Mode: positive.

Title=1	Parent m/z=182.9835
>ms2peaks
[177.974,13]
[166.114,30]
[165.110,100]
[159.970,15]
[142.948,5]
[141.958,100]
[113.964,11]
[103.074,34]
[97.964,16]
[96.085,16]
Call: Reads as inorganic or metal-containing ion. Confidence 0.80. Elutes at 1.2 min.

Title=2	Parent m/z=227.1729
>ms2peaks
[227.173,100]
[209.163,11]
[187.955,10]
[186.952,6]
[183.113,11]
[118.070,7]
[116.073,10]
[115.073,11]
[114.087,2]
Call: Tentative composition C12H23N2O2+. This scan alone may not settle the call. Elutes at 1.4 min.

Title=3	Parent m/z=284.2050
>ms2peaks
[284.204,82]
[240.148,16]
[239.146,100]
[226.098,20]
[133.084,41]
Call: Ion formula C12H30NO6+; adduct and structure open. This scan alone may not settle the call. Elutes at 1.7 min.

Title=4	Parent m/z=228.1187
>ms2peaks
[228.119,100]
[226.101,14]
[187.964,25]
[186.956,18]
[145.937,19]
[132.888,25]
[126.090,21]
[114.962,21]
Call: Tentative composition C9H19NNaO4+. Another ion of the same compound would help confirm this. Elutes at 1.7 min.

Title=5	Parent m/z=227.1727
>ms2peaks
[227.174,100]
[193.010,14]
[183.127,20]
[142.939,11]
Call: Tentative composition C12H23N2O2+. This scan alone may not settle the call. Elutes at 1.4 min.

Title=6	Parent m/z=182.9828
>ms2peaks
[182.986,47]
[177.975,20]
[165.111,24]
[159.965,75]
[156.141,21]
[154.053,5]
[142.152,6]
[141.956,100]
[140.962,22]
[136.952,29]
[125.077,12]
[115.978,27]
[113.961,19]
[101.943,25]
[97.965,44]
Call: Reads as inorganic or metal-containing ion. Confidence 0.80. Elutes at 1.7 min.

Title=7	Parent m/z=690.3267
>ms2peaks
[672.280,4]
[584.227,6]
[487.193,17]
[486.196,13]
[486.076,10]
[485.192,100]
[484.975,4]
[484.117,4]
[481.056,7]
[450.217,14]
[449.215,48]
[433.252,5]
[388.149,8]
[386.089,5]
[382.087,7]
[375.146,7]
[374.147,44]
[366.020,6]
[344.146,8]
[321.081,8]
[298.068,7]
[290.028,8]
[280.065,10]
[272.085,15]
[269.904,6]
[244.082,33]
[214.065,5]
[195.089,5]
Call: Tentative formulas, best first: C39H48NO10+ (score 0.10, explains 90%). Elutes at 0.9 min.

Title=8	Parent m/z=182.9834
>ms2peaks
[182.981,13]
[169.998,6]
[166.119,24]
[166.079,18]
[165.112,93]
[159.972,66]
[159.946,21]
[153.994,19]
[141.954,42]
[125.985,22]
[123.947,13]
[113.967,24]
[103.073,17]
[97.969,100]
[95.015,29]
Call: Reads as inorganic or metal-containing ion. This scan alone may not settle the call. Confidence 0.78. Elutes at 1.2 min.

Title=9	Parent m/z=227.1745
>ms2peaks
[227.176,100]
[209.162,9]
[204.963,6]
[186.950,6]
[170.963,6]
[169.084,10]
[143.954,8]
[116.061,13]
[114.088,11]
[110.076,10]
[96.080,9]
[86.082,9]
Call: Tentative composition C12H23N2O2+. This scan alone may not settle the call. Elutes at 1.4 min.

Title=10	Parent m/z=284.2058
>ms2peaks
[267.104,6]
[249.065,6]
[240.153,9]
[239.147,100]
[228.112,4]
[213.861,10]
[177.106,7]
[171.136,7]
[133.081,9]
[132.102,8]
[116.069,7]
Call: C12H30NO6+; most likely C12H26O6 as [M+NH4]+. No structure assigned. This scan alone may not settle the call. Confidence 0.85. Elutes at 1.8 min.
Chance of each structure for C12H26O6 [M+NH4]+: 44% 3,6,9,12,15-Pentaoxaheptadecan-1-ol, CCOCCOCCOCCOCCOCCO; 56% something else
Peaks: 239.147 C10H23O6+ loss of C2H7N

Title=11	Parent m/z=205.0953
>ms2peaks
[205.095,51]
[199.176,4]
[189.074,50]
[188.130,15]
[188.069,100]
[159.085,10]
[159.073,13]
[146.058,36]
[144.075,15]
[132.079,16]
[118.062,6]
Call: Ion formula C11H13N2O2+; adduct and structure open. This scan alone may not settle the call. Elutes at 1.2 min.

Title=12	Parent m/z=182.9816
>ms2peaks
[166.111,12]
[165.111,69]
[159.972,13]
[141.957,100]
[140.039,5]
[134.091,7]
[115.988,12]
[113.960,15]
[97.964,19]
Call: Reads as inorganic or metal-containing ion. Confidence 0.80. Elutes at 1.4 min.

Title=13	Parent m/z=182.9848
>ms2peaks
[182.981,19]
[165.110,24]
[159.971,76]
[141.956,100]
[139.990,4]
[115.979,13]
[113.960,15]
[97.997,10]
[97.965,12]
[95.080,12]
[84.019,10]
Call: Reads as inorganic or metal-containing ion. Confidence 0.80. Elutes at 1.5 min.

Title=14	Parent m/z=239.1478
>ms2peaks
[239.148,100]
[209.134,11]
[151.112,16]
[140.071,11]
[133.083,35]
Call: Ion formula C10H23O6+; adduct and structure open. This scan alone may not settle the call. Elutes at 1.8 min.

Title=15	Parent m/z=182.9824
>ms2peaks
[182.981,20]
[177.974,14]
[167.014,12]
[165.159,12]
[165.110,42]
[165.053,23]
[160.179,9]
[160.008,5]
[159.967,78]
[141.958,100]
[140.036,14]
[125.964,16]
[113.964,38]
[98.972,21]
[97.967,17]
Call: Reads as inorganic or metal-containing ion. This scan alone may not settle the call. Confidence 0.78. Elutes at 1.4 min.

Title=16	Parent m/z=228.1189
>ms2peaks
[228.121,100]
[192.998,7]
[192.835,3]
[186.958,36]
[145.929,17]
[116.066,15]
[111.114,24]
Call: Ion formula C9H19NNaO4+; adduct and structure open. Another ion of the same compound would help confirm this. Elutes at 1.7 min.

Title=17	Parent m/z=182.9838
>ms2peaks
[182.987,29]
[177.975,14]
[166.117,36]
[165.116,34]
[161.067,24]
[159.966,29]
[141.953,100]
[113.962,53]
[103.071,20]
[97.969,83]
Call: Reads as inorganic or metal-containing ion. Confidence 0.80. Elutes at 1.4 min.

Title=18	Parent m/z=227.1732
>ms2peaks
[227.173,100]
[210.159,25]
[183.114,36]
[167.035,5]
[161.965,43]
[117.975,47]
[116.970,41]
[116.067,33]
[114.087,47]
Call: Tentative composition C12H23N2O2+. This scan alone may not settle the call. Much of the strong signal is not assigned to this ion. Elutes at 1.4 min.

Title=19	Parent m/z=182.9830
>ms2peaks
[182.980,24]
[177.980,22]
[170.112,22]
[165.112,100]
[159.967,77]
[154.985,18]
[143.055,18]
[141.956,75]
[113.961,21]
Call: Reads as inorganic or metal-containing ion. Confidence 0.80. Elutes at 0.9 min.

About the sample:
Species: Homo sapiens
MS platform: maXis
Preparation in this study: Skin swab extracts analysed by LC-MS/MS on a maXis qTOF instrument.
Sample: material: skin swab extract
Project: skin swabs
